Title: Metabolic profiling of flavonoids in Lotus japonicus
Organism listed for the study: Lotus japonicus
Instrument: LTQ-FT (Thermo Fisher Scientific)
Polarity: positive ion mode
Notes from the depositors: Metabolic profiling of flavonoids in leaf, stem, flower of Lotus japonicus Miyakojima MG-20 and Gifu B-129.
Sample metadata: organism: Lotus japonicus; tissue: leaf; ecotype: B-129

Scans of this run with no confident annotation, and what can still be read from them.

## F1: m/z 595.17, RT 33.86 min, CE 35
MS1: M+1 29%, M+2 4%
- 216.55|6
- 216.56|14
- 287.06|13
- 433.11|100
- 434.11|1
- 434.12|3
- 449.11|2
Ion formula C27H31O15+; adduct and structure open. Class: Flavonoids. This scan alone may not settle the call.

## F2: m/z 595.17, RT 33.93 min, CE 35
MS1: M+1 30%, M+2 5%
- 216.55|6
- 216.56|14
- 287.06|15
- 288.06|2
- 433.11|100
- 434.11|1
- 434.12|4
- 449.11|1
Ion formula C27H31O15+; adduct and structure open. Class: Flavonoids. This scan alone may not settle the call.

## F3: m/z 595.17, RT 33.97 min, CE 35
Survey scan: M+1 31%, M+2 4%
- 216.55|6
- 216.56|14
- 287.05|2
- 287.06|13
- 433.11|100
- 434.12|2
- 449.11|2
Ion formula C27H31O15+; adduct and structure open. Class: Flavonoids. This scan alone may not settle the call.

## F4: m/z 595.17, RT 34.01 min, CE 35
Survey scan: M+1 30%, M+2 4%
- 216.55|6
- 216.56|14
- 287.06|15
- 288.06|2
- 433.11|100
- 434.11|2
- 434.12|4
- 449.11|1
Ion formula C27H31O15+; adduct and structure open. Class: Flavonoids. This scan alone may not settle the call.

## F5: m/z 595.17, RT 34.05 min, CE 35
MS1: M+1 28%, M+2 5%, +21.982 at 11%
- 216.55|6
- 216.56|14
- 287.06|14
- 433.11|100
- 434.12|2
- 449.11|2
Ion formula C27H31O15+; adduct and structure open. Class: Flavonoids. This scan alone may not settle the call.

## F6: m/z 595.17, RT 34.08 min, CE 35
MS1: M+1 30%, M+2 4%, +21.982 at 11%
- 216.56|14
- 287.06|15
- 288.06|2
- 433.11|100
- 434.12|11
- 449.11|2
Ion formula C27H31O15+; adduct and structure open. Class: Flavonoids. This scan alone may not settle the call.

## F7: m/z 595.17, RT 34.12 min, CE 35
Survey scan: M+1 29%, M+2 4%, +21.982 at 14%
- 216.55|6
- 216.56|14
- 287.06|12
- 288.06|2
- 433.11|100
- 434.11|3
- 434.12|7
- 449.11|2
Ion formula C27H31O15+; adduct and structure open. Class: Flavonoids. This scan alone may not settle the call.

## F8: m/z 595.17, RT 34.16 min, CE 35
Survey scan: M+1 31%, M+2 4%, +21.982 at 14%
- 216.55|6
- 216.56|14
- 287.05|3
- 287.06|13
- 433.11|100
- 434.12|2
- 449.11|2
Ion formula C27H31O15+; adduct and structure open. Class: Flavonoids. This scan alone may not settle the call.

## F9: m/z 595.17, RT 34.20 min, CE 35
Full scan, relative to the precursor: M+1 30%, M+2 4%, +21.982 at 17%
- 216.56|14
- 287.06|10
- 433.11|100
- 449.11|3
Ion formula C27H31O15+; adduct and structure open. Class: Flavonoids. This scan alone may not settle the call.

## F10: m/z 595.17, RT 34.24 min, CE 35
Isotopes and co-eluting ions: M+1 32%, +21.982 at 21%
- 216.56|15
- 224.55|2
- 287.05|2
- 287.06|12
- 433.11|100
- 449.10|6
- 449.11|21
Ion formula C27H31O15+; adduct and structure open. This scan alone may not settle the call.

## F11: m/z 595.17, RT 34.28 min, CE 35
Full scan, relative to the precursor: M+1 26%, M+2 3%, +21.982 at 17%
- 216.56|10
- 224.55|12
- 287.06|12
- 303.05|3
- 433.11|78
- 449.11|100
Ion formula C27H31O15+; adduct and structure open. This scan alone may not settle the call.

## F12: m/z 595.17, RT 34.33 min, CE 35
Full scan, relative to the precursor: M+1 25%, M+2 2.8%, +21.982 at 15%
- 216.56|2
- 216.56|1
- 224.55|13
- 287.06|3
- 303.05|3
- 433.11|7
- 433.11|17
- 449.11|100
Ion formula C27H31O15+; adduct and structure open. This scan alone may not settle the call.

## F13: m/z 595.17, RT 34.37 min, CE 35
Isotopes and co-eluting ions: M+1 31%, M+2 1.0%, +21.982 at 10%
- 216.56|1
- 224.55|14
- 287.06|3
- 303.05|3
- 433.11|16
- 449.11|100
Ion formula C27H31O15+; adduct and structure open. This scan alone may not settle the call.

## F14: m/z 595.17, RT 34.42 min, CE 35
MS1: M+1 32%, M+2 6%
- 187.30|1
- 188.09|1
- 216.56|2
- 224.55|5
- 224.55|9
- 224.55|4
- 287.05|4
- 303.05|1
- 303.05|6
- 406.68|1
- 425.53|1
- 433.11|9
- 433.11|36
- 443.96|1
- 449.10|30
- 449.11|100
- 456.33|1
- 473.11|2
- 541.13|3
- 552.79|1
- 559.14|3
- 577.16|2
Ion formula C27H31O15+; adduct and structure open. This scan alone may not settle the call.

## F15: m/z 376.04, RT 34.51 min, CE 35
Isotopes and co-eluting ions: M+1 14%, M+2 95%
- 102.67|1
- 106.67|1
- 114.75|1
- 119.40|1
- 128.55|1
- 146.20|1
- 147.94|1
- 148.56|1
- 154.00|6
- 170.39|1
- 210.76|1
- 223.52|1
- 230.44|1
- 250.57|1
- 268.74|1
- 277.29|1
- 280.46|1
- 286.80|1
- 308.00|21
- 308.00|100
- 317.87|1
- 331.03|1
[M+H]+ of C15H16Cl3N3O2: Prochloraz, CCCN(CCOc1c(Cl)cc(Cl)cc1Cl)C(=O)n1ccnc1. This scan alone may not settle the call.
Candidates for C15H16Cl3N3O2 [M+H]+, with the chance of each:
  0.91 Prochloraz, CCCN(CCOc1c(Cl)cc(Cl)cc1Cl)C(=O)n1ccnc1
  0.09 something else

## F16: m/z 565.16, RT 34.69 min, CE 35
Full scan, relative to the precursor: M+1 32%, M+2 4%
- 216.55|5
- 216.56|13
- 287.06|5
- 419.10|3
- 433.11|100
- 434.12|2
Ion formula C26H29O14+; adduct and structure open. This scan alone may not settle the call.
Candidates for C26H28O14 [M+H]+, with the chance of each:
  0.30 Kaenpferol 3-xyloside 7-rhamnoside, CC1OC(Oc2cc(O)c3c(=O)c(OC4OCC(O)C(O)C4O)c(-c4ccc(O)cc4)oc3c2)C(O)C(O)C1O
  0.22 CC1OC(Oc2c(-c3ccc(O)cc3)oc3cc(OC4OC(CO)C(O)C4O)cc(O)c3c2=O)C(O)C(O)C1O
  0.48 something else

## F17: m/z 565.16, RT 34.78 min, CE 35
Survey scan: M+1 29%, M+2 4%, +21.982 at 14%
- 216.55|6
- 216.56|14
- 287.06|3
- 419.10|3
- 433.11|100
Ion formula C26H29O14+; adduct and structure open. This scan alone may not settle the call.
Candidates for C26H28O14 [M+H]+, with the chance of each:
  0.30 Kaenpferol 3-xyloside 7-rhamnoside, CC1OC(Oc2cc(O)c3c(=O)c(OC4OCC(O)C(O)C4O)c(-c4ccc(O)cc4)oc3c2)C(O)C(O)C1O
  0.22 CC1OC(Oc2c(-c3ccc(O)cc3)oc3cc(OC4OC(CO)C(O)C4O)cc(O)c3c2=O)C(O)C(O)C1O
  0.48 something else

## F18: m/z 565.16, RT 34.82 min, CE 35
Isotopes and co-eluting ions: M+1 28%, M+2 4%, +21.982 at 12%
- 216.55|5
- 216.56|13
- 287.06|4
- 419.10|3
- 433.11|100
Ion formula C26H29O14+; adduct and structure open. This scan alone may not settle the call.
Candidates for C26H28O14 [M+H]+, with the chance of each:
  0.30 Kaenpferol 3-xyloside 7-rhamnoside, CC1OC(Oc2cc(O)c3c(=O)c(OC4OCC(O)C(O)C4O)c(-c4ccc(O)cc4)oc3c2)C(O)C(O)C1O
  0.22 CC1OC(Oc2c(-c3ccc(O)cc3)oc3cc(OC4OC(CO)C(O)C4O)cc(O)c3c2=O)C(O)C(O)C1O
  0.48 something else

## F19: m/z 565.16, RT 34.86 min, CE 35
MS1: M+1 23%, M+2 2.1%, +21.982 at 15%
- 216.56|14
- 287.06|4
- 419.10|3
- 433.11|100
Tentatively Kaenpferol 3-xyloside 7-rhamnoside, CC1OC(Oc2cc(O)c3c(=O)c(OC4OCC(O)C(O)C4O)c(-c4ccc(O)cc4)oc3c2)C(O)C(O)C1O or a related isomer (C26H28O14, [M+H]+). This scan alone may not settle the call.
Candidates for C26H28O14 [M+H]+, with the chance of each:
  0.40 Kaenpferol 3-xyloside 7-rhamnoside, CC1OC(Oc2cc(O)c3c(=O)c(OC4OCC(O)C(O)C4O)c(-c4ccc(O)cc4)oc3c2)C(O)C(O)C1O
  0.19 CC1OC(Oc2c(-c3ccc(O)cc3)oc3cc(OC4OC(CO)C(O)C4O)cc(O)c3c2=O)C(O)C(O)C1O
  0.41 something else

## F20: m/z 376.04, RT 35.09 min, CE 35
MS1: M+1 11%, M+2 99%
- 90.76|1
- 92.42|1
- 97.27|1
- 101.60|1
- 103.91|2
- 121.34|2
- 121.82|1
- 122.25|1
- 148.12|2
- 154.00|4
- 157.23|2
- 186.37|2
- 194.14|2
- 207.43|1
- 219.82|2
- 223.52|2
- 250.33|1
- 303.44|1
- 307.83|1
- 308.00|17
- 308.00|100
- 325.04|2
Ion formula probably C15H17Cl3N3O2+. The call may need more than this one scan.
Candidates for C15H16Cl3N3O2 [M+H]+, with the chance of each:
  0.33 Prochloraz, CCCN(CCOc1c(Cl)cc(Cl)cc1Cl)C(=O)n1ccnc1
  0.67 something else

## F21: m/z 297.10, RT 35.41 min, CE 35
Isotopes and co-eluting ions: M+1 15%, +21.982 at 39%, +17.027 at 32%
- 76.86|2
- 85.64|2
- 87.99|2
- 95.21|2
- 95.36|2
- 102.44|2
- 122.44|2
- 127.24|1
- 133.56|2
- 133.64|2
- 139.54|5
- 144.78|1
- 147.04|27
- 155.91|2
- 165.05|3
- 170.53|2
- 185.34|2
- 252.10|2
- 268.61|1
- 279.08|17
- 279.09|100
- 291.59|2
Ion formula probably C14H17O7+. The call may need more than this one scan.
Candidates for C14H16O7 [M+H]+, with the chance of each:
  0.07 Cc1cc(O)cc2c1C(=O)CC(O)(CC(O)CC(=O)O)O2 (in silico)
  0.07 CC(=O)Oc1cc(O)c(C)cc1C(=O)CC(O)CC(=O)O
  0.86 something else

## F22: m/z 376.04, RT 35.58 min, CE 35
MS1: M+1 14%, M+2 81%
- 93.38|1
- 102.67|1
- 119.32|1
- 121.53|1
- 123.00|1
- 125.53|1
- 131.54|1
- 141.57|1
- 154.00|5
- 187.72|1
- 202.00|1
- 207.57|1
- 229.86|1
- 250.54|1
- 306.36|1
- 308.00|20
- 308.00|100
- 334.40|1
Tentatively Prochloraz, CCCN(CCOc1c(Cl)cc(Cl)cc1Cl)C(=O)n1ccnc1 (C15H16Cl3N3O2, [M+H]+). This scan alone may not settle the call.
Candidates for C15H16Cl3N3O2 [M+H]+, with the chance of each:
  0.57 Prochloraz, CCCN(CCOc1c(Cl)cc(Cl)cc1Cl)C(=O)n1ccnc1
  0.43 something else
